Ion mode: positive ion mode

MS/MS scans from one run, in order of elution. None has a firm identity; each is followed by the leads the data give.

Scan(id=1, precursor_mz=463.4002, rt_sec=467, mz_values=[83.089, 85.101, 89.059, 97.099, 99.116, 107.072, 111.116, 113.132, 125.133, 127.147, 133.085, 134.089, 141.161, 151.098, 155.183, 177.113, 178.118, 195.123, 221.135, 225.261, 239.148, 240.153, 269.280, 313.311, 357.336, 375.346, 419.373, 463.400], intensity_values=[3, 9, 74, 6, 5, 4, 5, 4, 3, 6, 68, 3, 7, 8, 3, 24, 3, 9, 5, 4, 48, 7, 3, 11, 3, 3, 3, 100], annotation=["", "C6H13+", "", "", "C7H15+", "", "C8H15+", "C8H17+", "", "C9H19+", "", "", "", "", "", "", "", "C8H19O5+", "", "", "C10H23O6+", "", "", "C20H41O2+ (loss of C6H14O4)", "C22H45O3+ (loss of C4H10O3)", "", "", "C26H55O6+ (precursor)"])
Result: [M+H]+ of C26H54O6; a weak lead is 2-[2-[2-[2-(2-hexadecoxyethoxy)ethoxy]ethoxy]ethoxy]ethanol, CCCCCCCCCCCCCCCCOCCOCCOCCOCCOCCO or something close to it. Estimated probability 0.52.
Structure candidates for C26H54O6 [M+H]+, most likely first: 42% 2-[2-[2-[2-(2-hexadecoxyethoxy)ethoxy]ethoxy]ethoxy]ethanol, CCCCCCCCCCCCCCCCOCCOCCOCCOCCOCCO; 58% not listed

Scan(id=2, precursor_mz=419.3734, rt_sec=468, mz_values=[83.083, 85.101, 89.060, 91.075, 99.117, 107.071, 113.130, 127.147, 133.086, 134.088, 141.164, 151.098, 169.195, 177.112, 183.211, 195.122, 196.125, 225.256, 269.286, 313.312, 331.319, 357.330, 419.374], intensity_values=[4, 9, 70, 6, 3, 4, 3, 2, 50, 3, 6, 8, 2, 16, 3, 76, 3, 6, 3, 5, 2, 3, 100], annotation=["", "C6H13+", "", "C4H11O2+", "", "", "", "", "", "", "C10H21+", "", "", "", "", "C8H19O5+", "", "", "", "", "", "", "C24H51O5+ (precursor)"])
Result: Likely 2-[2-[2-(2-hexadecoxyethoxy)ethoxy]ethoxy]ethanol, CCCCCCCCCCCCCCCCOCCOCCOCCOCCO or a close isomer (C24H50O5, [M+H]+). Estimated probability 0.73.
Structure candidates for C24H50O5 [M+H]+, most likely first: 73% 2-[2-[2-(2-hexadecoxyethoxy)ethoxy]ethoxy]ethanol, CCCCCCCCCCCCCCCCOCCOCCOCCOCCO; 27% not listed

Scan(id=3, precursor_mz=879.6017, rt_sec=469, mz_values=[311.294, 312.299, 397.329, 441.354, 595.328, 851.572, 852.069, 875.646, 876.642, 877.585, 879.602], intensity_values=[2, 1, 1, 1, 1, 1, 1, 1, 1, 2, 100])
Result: Tentative composition C44H88NaO15+. This ion alone may not settle the call.

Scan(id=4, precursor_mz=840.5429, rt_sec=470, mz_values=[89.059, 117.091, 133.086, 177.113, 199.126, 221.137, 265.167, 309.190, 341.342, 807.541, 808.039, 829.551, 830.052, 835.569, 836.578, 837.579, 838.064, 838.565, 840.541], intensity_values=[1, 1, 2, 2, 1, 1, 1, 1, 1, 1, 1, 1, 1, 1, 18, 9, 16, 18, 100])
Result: Fragments with one fitting formula: 133.086 C6H13O3+, 89.059 C4H9O2+.

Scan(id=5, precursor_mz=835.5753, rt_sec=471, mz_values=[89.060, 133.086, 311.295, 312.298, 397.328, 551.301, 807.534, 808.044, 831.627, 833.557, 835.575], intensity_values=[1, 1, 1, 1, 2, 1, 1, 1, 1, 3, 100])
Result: Tentative composition C42H84NaO14+. This ion alone may not settle the call.

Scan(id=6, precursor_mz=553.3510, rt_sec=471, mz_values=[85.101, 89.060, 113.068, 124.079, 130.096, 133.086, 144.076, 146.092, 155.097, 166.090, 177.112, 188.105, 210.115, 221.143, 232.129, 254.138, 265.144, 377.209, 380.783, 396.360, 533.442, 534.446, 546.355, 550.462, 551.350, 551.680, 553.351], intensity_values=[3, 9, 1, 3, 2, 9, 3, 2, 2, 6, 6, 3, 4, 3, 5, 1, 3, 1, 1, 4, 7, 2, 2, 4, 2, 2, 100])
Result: Tentative composition C32H50NaO6+. A better scan would help confirm this.

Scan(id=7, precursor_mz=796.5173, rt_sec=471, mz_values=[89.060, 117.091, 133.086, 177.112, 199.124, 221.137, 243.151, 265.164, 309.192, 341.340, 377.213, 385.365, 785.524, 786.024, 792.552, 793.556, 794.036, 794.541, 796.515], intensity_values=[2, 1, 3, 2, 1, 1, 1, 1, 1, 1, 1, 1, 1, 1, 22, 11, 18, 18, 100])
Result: Fragments with one fitting formula: 133.086 C6H13O3+, 89.060 C4H9O2+. Commonly read as 133.086 (polyethylene glycol unit), though other structures fit.

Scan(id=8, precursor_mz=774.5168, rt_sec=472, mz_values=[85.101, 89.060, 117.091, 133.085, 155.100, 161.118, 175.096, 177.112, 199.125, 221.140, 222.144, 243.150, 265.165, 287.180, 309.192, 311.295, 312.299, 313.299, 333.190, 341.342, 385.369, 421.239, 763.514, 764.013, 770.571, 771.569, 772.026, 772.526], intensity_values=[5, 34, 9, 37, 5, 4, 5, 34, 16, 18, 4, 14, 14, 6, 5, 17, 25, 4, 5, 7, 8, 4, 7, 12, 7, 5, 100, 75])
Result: Fragments with one fitting formula: 117.091 C6H13O2+, 89.060 C4H9O2+. Commonly read as 89.060 (polyethylene glycol unit), though other structures fit.

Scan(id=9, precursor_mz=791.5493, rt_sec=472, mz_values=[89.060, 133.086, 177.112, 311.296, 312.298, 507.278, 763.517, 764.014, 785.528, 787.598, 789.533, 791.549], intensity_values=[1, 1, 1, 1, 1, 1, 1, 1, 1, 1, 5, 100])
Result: Tentative composition C40H80NaO13+.

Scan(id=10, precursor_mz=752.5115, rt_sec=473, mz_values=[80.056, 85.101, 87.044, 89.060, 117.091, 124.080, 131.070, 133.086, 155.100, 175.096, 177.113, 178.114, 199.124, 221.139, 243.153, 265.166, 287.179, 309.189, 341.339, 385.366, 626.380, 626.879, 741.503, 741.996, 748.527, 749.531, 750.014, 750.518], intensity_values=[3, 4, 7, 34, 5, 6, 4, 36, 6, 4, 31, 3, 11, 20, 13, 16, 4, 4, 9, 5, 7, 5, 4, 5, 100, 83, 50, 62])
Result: Fragments with one fitting formula: 133.086 C6H13O3+, 89.060 C4H9O2+, 87.044 C4H7O2+. Commonly read as 133.086 (polyethylene glycol unit), 89.060 (polyethylene glycol unit), though other structures fit.

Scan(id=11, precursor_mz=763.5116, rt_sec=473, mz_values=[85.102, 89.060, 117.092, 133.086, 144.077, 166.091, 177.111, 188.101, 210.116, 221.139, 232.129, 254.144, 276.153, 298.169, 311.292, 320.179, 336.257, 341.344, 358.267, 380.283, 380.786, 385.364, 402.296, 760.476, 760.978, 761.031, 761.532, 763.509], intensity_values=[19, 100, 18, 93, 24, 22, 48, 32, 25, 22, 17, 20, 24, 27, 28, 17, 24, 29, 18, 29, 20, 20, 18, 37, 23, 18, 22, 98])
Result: Fragments with one fitting formula: 133.086 C6H13O3+, 89.060 C4H9O2+. Commonly read as 133.086 (polyethylene glycol unit), 89.060 (polyethylene glycol unit), though other structures fit.

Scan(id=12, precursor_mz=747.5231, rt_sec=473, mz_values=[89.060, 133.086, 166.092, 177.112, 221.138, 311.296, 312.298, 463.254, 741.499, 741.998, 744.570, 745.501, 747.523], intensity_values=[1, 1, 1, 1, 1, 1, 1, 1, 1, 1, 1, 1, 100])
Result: Tentative composition C38H76NaO12+. A better scan would help confirm this.

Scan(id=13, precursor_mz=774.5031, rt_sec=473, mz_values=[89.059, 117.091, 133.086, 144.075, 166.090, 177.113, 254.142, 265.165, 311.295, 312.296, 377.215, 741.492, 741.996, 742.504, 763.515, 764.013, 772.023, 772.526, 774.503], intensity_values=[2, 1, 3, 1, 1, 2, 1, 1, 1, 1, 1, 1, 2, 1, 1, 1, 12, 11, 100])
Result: Fragments with one fitting formula: 133.086 C6H13O3+, 117.091 C6H13O2+, 89.059 C4H9O2+. Commonly read as 133.086 (polyethylene glycol unit), 89.059 (polyethylene glycol unit), though other structures fit.

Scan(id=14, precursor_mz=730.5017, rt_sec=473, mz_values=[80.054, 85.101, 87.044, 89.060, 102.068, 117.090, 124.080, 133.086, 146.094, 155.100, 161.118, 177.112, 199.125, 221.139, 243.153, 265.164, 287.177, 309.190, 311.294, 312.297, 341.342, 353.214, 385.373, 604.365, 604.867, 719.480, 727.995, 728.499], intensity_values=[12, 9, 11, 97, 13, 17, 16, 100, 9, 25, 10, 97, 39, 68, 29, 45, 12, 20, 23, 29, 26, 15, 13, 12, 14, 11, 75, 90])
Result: Fragments with one fitting formula: 133.086 C6H13O3+, 87.044 C4H7O2+, 85.101 C6H13+. Commonly read as 133.086 (polyethylene glycol unit), though other structures fit.

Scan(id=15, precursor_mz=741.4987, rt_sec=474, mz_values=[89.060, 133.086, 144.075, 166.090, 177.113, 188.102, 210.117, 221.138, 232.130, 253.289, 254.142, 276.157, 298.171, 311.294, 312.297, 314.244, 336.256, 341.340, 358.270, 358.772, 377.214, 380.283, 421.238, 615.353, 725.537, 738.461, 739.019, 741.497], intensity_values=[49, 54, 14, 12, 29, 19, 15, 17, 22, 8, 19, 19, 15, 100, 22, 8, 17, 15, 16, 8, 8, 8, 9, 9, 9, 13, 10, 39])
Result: Fragments with one fitting formula: 133.086 C6H13O3+, 89.060 C4H9O2+. Commonly read as 133.086 (polyethylene glycol unit), 89.060 (polyethylene glycol unit), though other structures fit.

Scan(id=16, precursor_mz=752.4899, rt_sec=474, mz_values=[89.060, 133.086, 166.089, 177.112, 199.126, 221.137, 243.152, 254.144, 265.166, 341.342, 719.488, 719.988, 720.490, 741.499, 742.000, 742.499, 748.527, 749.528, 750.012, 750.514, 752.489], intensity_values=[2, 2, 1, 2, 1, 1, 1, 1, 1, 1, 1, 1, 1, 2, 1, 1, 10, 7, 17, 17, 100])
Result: Fragments with one fitting formula: 133.086 C6H13O3+, 89.060 C4H9O2+.

Scan(id=17, precursor_mz=703.4973, rt_sec=474, mz_values=[89.060, 133.086, 177.110, 221.138, 419.225, 703.497], intensity_values=[1, 1, 1, 1, 1, 100], annotation=["C4H9O2+", "C6H13O3+", "", "C10H21O5+", "C18H36NaO9+", "C36H72NaO11+ (precursor)"])
Result: Likely formula C36H72O11 ([M+Na]+, ion C36H72NaO11+). A better scan would help confirm this. Estimated probability 0.80.
Structure candidates for C36H72O11 [M+Na]+, most likely first: 35% CCCCCCCCCCCCCCCCCC(=O)OCCOCCOCCOCCOCCOCCOCCOCCOCCO; 65% not listed

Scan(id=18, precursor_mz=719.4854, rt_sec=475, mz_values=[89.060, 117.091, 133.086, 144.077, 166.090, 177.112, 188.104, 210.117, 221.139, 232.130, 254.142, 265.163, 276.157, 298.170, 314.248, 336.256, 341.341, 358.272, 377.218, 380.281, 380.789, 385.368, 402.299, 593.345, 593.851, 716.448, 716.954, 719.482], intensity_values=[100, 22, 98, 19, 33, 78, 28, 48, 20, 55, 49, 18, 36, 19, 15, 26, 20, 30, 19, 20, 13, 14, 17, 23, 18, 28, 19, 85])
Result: Fragments with one fitting formula: 133.086 C6H13O3+, 117.091 C6H13O2+, 89.060 C4H9O2+. Commonly read as 133.086 (polyethylene glycol unit), 89.060 (polyethylene glycol unit), though other structures fit.

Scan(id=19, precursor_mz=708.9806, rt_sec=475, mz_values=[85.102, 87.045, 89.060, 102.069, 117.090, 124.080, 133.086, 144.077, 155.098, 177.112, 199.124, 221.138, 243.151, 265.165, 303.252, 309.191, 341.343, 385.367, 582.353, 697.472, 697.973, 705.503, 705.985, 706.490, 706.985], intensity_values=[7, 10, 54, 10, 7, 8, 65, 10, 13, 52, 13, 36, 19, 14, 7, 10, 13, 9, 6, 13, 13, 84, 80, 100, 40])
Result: Fragments with one fitting formula: 144.077 C5H10N3O2+, 133.086 C6H13O3+, 89.060 C4H9O2+, 87.045 C4H7O2+, 85.102 C6H13+. Commonly read as 133.086 (polyethylene glycol unit), 89.060 (polyethylene glycol unit), though other structures fit.
